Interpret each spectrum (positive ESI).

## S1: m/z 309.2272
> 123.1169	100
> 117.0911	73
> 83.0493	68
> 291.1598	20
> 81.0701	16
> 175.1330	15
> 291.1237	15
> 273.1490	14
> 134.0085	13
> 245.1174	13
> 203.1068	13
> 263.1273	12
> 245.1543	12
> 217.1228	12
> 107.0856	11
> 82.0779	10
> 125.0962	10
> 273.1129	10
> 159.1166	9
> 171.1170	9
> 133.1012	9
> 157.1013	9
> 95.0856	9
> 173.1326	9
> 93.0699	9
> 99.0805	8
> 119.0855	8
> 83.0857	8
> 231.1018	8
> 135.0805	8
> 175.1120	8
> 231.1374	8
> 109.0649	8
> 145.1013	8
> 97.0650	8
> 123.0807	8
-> C15H33O6+; most likely C15H32O6 as [M+H]+. No structure assigned. Confidence 0.88. Elutes at 340 s.
Peak assignments: 81.0701 = C6H9+; 83.0493 = C5H7O+; 83.0857 = C6H11+; 93.0699 = C7H9+; 95.0856 = C7H11+; 97.0650 = C6H9O+; 99.0805 = C6H11O+; 107.0856 = C8H11+; 109.0649 = C7H9O+; 117.0911 = C6H13O2+ loss of C9H20O4; 119.0855 = C9H11+ loss of C6H22O6; 123.0807 = C8H11O+ loss of C7H22O5; 123.1169 = C9H15+ loss of C6H18O6; 125.0962 = C8H13O+ loss of C7H20O5; 133.1012 = C10H13+ loss of C5H20O6; 135.0805 = C9H11O+ loss of C6H22O5; 145.1013 = C11H13+ loss of C4H20O6; 157.1013 = C12H13+ loss of C3H20O6; 159.1166 = C12H15+ loss of C3H18O6; 175.1330 = C9H19O3+ loss of C6H14O3

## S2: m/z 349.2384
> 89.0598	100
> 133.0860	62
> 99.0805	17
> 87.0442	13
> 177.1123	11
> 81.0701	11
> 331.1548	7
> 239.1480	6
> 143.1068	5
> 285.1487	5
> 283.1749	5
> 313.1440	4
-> Ion formula probably C21H33O4+. Confidence 0.72. Elutes at 341 s.
Peak assignments: 81.0701 = C6H9+; 87.0442 = C4H7O2+; 99.0805 = C6H11O+; 143.1068 = C8H15O2+

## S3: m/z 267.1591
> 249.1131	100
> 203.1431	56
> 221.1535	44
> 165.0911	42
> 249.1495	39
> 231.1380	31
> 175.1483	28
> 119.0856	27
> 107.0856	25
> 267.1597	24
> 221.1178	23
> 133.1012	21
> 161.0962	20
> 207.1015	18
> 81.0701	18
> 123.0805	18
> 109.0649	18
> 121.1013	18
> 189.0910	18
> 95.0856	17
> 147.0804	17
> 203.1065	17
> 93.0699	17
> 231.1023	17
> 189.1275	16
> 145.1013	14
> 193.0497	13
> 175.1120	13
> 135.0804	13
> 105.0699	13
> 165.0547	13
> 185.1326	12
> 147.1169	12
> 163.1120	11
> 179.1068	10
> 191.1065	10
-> Composition C15H23O4+; not identified further. Confidence 1.00. Elutes at 357 s.
Peak assignments: 81.0701 = C6H9+ loss of C9H14O4; 93.0699 = C7H9+ loss of C8H14O4; 95.0856 = C7H11+ loss of C8H12O4; 105.0699 = C8H9+ loss of C7H14O4; 107.0856 = C8H11+ loss of C7H12O4; 109.0649 = C7H9O+ loss of C8H14O3; 119.0856 = C9H11+ loss of C6H12O4; 121.1013 = C9H13+ loss of C6H10O4; 123.0805 = C8H11O+ loss of C7H12O3; 133.1012 = C10H13+ loss of C5H10O4; 135.0804 = C9H11O+ loss of C6H12O3; 145.1013 = C11H13+ loss of C4H10O4; 147.0804 = C10H11O+ loss of C5H12O3; 147.1169 = C11H15+ loss of C4H8O4; 161.0962 = C11H13O+ loss of C4H10O3; 163.1120 = C11H15O+ loss of C4H8O3; 165.0547 = C9H9O3+ loss of C6H14O; 165.0911 = C10H13O2+ loss of C5H10O2; 175.1120 = C12H15O+ loss of C3H8O3; 175.1483 = C13H19+ loss of C2H4O4; 179.1068 = C11H15O2+ loss of C4H8O2; 185.1326 = C14H17+ loss of CH6O4; 189.0910 = C12H13O2+ loss of C3H10O2; 189.1275 = C13H17O+ loss of C2H6O3; 191.1065 = C12H15O2+ loss of C3H8O2; 203.1065 = C13H15O2+ loss of C2H8O2; 203.1431 = C14H19O+ loss of CH2O2 + H2O; 207.1015 = C12H15O3+ loss of C3H8O; 221.1178 = C13H17O3+ loss of C2H6O; 221.1535 = C14H21O2+ loss of CH2O2; 231.1380 = C15H19O2+ loss of 2 H2O; 249.1495 = C15H21O3+ loss of H2O; 267.1597 = C15H23O4+ (precursor)

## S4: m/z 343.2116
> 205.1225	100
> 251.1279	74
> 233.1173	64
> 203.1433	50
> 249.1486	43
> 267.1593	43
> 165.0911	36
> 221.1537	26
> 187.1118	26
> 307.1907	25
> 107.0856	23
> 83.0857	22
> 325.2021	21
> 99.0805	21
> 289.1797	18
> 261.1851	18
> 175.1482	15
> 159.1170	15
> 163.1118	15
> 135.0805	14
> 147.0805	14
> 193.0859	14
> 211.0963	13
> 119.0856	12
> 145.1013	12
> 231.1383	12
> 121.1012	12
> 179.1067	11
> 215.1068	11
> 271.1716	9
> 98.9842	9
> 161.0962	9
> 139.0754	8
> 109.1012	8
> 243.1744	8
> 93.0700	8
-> Ion formula probably C18H31O6+. Confidence 0.81. Elutes at 348 s.
Peak assignments: 83.0857 = C6H11+; 93.0700 = C7H9+; 99.0805 = C6H11O+; 107.0856 = C8H11+; 109.1012 = C8H13+; 119.0856 = C9H11+; 121.1012 = C9H13+; 135.0805 = C9H11O+; 139.0754 = C8H11O2+; 145.1013 = C11H13+ loss of C7H18O6; 147.0805 = C10H11O+ loss of C8H20O5; 159.1170 = C12H15+ loss of C6H16O6; 161.0962 = C11H13O+ loss of C7H18O5; 163.1118 = C11H15O+ loss of C7H16O5; 165.0911 = C10H13O2+ loss of C8H18O4; 175.1482 = C13H19+ loss of C5H12O6; 179.1067 = C11H15O2+ loss of C7H16O4; 187.1118 = C13H15O+ loss of C5H16O5; 211.0963 = C11H15O4+ loss of C7H16O2; 221.1537 = C14H21O2+ loss of C4H10O4; 231.1383 = C15H19O2+ loss of C3H12O4; 243.1744 = C17H23O+ loss of CH8O5; 249.1486 = C15H21O3+ loss of C3H10O3; 261.1851 = C17H25O2+ loss of CH6O4; 267.1593 = C15H23O4+ loss of C3H8O2; 289.1797 = C18H25O3+ loss of 3 H2O; 307.1907 = C18H27O4+ loss of 2 H2O; 325.2021 = C18H29O5+ loss of H2O

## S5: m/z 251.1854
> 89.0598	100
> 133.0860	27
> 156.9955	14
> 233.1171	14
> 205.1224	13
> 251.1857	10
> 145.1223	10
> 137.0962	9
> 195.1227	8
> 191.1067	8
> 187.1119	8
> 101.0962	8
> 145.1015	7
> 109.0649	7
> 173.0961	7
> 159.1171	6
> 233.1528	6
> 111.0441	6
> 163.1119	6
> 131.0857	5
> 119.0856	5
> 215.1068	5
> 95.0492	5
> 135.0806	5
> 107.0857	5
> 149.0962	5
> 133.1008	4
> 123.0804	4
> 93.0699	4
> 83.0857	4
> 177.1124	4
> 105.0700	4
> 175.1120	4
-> Tentatively Tetraethyleneglycol monobutyl ether, CCCCOCCOCCOCCOCCO or a related isomer (C12H26O5, [M+H]+). Likely class: Organooxygen compounds. Confidence 0.57. Elutes at 346 s.
Possible structures for C12H26O5 [M+H]+ (probability): Tetraethyleneglycol monobutyl ether, CCCCOCCOCCOCCOCCO (41%); something else (59%)
Peak assignments: 83.0857 = C6H11+ loss of C6H16O5; 89.0598 = C4H9O2+ loss of C8H18O3; 93.0699 = C7H9+ loss of C5H18O5; 95.0492 = C6H7O+ loss of C6H20O4; 101.0962 = C6H13O+ loss of C6H14O4; 105.0700 = C8H9+ loss of C4H18O5; 107.0857 = C8H11+ loss of C4H16O5; 109.0649 = C7H9O+ loss of C5H18O4; 111.0441 = C6H7O2+ loss of C6H20O3; 119.0856 = C9H11+ loss of C3H16O5; 123.0804 = C8H11O+ loss of C4H16O4; 131.0857 = C10H11+ loss of C2H16O5; 133.0860 = C6H13O3+ loss of C6H14O2; 133.1008 = C10H13+ loss of C2H14O5; 135.0806 = C9H11O+ loss of C3H16O4; 137.0962 = C9H13O+ loss of C3H14O4; 145.1223 = C8H17O2+ loss of C4H10O3; 149.0962 = C10H13O+ loss of C2H14O4; 163.1119 = C11H15O+ loss of CH12O4; 177.1124 = C8H17O4+ loss of C4H10O; 195.1227 = C8H19O5+ loss of C4H8; 251.1857 = C12H27O5+ (precursor)

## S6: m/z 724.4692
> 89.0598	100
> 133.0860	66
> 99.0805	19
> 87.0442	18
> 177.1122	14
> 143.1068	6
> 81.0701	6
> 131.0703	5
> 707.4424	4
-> Ion formula probably C32H70NO16+. Confidence 0.59. Elutes at 347 s.
Possible structures for C32H66O16 [M+NH4]+ (probability): OCCOCCOCCOCCOCCOCCOCCOCCCCOCCOCCOCCOCCOCCOCCOCCO (in silico) (11%); CCOCCOCCOCCOCCOCCOCCOCCOCCOCCOCCOCCOCCOCCOCCOCCO (4%); something else (85%)
Peak assignments: 81.0701 = C6H9+; 87.0442 = C4H7O2+; 89.0598 = C4H9O2+; 99.0805 = C6H11O+; 131.0703 = C6H11O3+; 133.0860 = C6H13O3+; 143.1068 = C8H15O2+; 177.1122 = C8H17O4+; 707.4424 = C32H67O16+ loss of NH3

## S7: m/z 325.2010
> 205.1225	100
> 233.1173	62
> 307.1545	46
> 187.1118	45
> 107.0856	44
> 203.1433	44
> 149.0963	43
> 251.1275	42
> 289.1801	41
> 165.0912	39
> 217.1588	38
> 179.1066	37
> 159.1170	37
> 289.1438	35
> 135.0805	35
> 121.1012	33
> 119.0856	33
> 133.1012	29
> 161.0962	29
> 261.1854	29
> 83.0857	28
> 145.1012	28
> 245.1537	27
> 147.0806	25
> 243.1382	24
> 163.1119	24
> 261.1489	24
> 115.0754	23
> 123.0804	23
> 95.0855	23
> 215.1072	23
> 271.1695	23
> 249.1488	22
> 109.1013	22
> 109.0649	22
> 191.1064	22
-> C18H29O5+; most likely C18H28O5 as [M+H]+. No structure assigned. Confidence 0.84. Elutes at 344 s.
Peak assignments: 83.0857 = C6H11+; 95.0855 = C7H11+; 107.0856 = C8H11+; 109.0649 = C7H9O+; 109.1013 = C8H13+; 115.0754 = C6H11O2+; 119.0856 = C9H11+; 121.1012 = C9H13+; 123.0804 = C8H11O+; 133.1012 = C10H13+ loss of C8H16O5; 135.0805 = C9H11O+ loss of C9H18O4; 145.1012 = C11H13+ loss of C7H16O5; 147.0806 = C10H11O+ loss of C8H18O4; 149.0963 = C10H13O+ loss of C8H16O4; 159.1170 = C12H15+ loss of C6H14O5; 161.0962 = C11H13O+ loss of C7H16O4; 163.1119 = C11H15O+ loss of C7H14O4; 165.0912 = C10H13O2+ loss of C8H16O3; 179.1066 = C11H15O2+ loss of C7H14O3; 191.1064 = C12H15O2+ loss of C6H14O3; 203.1433 = C14H19O+ loss of C4H10O4; 205.1225 = C13H17O2+ loss of C5H12O3; 217.1588 = C15H21O+ loss of C3H8O4; 243.1382 = C16H19O2+ loss of C2H10O3; 245.1537 = C16H21O2+ loss of C2H8O3; 249.1488 = C15H21O3+ loss of C3H8O2; 251.1275 = C14H19O4+ loss of C4H10O; 261.1489 = C16H21O3+ loss of C2H8O2; 261.1854 = C17H25O2+ loss of CH2O2 + H2O; 271.1695 = C18H23O2+ loss of 3 H2O; 289.1801 = C18H25O3+ loss of 2 H2O

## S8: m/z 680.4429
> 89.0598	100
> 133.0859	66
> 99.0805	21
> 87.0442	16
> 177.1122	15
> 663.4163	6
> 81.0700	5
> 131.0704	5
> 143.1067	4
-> C30H66NO15+; most likely C30H62O15 as [M+NH4]+. No structure assigned. Likely class: Organooxygen compounds. Confidence 0.86. Elutes at 340 s.
Possible structures for C30H62O15 [M+NH4]+ (probability): CCOCCOCCOCCOCCOCCOCCOCCOCCOCCOCCOCCOCCOCCOCCO (43%); OCCOCCOCCOCCOCCOCCOCCCCOCCOCCOCCOCCOCCOCCOCCO (17%); something else (40%)
Peak assignments: 81.0700 = C6H9+; 87.0442 = C4H7O2+; 89.0598 = C4H9O2+; 99.0805 = C6H11O+; 131.0704 = C6H11O3+; 133.0859 = C6H13O3+; 143.1067 = C8H15O2+; 177.1122 = C8H17O4+; 663.4163 = C30H63O15+ loss of NH3

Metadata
Source given for the study: environmental samples
Instrument: Q Exactive
Study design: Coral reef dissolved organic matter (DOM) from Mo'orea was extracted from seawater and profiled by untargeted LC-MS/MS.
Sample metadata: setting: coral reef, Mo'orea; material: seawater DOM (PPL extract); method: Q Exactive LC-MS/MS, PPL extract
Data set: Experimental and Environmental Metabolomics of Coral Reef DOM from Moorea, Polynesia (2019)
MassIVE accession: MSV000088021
